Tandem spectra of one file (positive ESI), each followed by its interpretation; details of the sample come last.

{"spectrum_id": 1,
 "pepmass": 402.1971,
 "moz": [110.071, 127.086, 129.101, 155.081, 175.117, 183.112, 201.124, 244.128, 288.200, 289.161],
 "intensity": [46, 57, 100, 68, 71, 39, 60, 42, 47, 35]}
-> Formula: undetermined. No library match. Eluted at 1.6 min.

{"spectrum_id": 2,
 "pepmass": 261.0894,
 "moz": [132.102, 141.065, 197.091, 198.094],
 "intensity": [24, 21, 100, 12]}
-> C10H17N2O4S+; most likely C10H16N2O4S as [M+H]+. No structure assigned. Confidence 0.81. Eluted at 1.7 min.

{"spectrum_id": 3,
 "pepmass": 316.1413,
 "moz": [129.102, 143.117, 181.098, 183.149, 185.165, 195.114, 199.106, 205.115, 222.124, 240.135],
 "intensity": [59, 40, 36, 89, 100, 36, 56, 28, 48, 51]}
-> Small ions: 129.102 C6H13N2O+. Ranked ion formulas (unconfirmed): C13H23N3O4P+ (score 0.10, explains 79%). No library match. Eluted at 1.9 min.

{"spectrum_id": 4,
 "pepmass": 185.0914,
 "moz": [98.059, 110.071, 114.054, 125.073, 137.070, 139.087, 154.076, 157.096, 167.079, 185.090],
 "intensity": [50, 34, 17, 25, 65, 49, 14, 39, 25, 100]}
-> Precursor loses CO to 157.096, CH2O2 to 139.087. Ion formula C8H13N2O3+; adduct and structure open. This scan alone may not settle the call. Eluted at 1.9 min.

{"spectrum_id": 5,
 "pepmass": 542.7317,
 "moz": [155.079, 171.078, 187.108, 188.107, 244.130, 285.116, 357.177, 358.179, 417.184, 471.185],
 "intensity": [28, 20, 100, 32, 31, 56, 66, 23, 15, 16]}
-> Formula: undetermined. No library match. Eluted at 1.9 min.

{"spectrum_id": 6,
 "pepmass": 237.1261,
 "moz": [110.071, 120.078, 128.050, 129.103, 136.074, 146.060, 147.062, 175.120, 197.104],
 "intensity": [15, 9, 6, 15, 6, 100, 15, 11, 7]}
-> Small ions: 129.103 C6H13N2O+. Formula: undetermined. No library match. Eluted at 2.0 min.

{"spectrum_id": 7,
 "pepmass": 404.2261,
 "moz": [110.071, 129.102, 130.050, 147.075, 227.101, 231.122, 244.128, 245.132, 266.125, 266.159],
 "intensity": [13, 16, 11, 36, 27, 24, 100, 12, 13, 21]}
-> Small ions: 147.075 C5H11N2O3+, 130.050 C5H8NO3+. Formula: undetermined. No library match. Eluted at 2.0 min.

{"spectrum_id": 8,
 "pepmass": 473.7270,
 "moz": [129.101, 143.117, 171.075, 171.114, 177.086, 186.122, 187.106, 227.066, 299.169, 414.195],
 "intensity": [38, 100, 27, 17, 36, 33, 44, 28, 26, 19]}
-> Small ions: 171.075 C7H11N2O3+. Formula: undetermined. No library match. Eluted at 2.0 min.

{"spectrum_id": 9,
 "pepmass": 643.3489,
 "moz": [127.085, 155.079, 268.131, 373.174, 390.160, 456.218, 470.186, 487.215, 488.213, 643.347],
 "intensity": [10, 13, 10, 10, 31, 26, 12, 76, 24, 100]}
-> Best ion formula, uncertain: C26H47N10O9+. Confidence 0.77. Eluted at 2.0 min.

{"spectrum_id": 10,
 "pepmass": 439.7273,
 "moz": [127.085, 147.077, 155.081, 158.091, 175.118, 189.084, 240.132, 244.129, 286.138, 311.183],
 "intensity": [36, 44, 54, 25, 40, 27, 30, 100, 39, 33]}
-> Formula: undetermined. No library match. Eluted at 2.0 min.

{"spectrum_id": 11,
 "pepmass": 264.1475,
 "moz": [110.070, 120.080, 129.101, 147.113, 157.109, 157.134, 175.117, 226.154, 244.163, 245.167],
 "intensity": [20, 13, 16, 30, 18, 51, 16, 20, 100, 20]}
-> Small ions: 157.134 C8H17N2O+, 120.080 C8H10N+, 110.070 C5H8N3+. Possible markers: 110.070 (histidine immonium). Formula: undetermined. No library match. Eluted at 2.0 min.

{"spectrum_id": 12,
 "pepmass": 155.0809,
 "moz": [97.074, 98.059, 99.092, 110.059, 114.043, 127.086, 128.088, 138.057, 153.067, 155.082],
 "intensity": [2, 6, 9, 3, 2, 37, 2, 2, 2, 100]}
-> Precursor loses CO to 127.086. [M+H]+ of C7H10N2O2; a weak lead is Cyclo-prolylglycine, O=C1NCC(=O)N2CCCC12 or something close to it. This scan alone may not settle the call. Confidence 0.63. Eluted at 2.1 min.
Candidates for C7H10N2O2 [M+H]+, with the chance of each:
Cyclo-prolylglycine, O=C1NCC(=O)N2CCCC12 (0.63)
1-prop-2-enylpiperazine-2,5-dione, C=CCN1CC(=O)NCC1=O (0.16)
4-prop-2-enylpiperazine-2,6-dione, C=CCN1CC(=O)NC(=O)C1 (0.04)
not listed (0.17)

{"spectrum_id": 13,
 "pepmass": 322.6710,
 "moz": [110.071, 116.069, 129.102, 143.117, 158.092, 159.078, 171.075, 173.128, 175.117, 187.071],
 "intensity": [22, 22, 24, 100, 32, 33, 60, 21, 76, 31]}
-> Small ions: 116.069 C5H10NO2+. Formula: undetermined. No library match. Eluted at 2.2 min.

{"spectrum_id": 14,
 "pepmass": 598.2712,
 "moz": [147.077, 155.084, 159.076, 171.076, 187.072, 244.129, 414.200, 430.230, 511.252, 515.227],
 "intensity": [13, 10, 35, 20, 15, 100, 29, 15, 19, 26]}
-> Small ions: 171.076 C7H11N2O3+. Formula: undetermined. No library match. Eluted at 2.3 min.

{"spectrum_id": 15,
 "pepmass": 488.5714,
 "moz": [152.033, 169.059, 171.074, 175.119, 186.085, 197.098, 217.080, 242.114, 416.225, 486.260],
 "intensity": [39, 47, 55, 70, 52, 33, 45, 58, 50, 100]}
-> Formula: undetermined. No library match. Eluted at 2.3 min.

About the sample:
Source: Cutibacterium acnes
Mass spectrometer: maXis
Preparation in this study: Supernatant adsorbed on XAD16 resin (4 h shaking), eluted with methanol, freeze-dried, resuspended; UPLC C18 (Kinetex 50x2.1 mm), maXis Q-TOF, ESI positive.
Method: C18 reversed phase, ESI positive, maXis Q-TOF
Treatment: monoculture
Material: culture supernatant XAD16 extract
Strain: KPA171202
Setting: anaerobic culture
Medium: BHI liquid medium
Title: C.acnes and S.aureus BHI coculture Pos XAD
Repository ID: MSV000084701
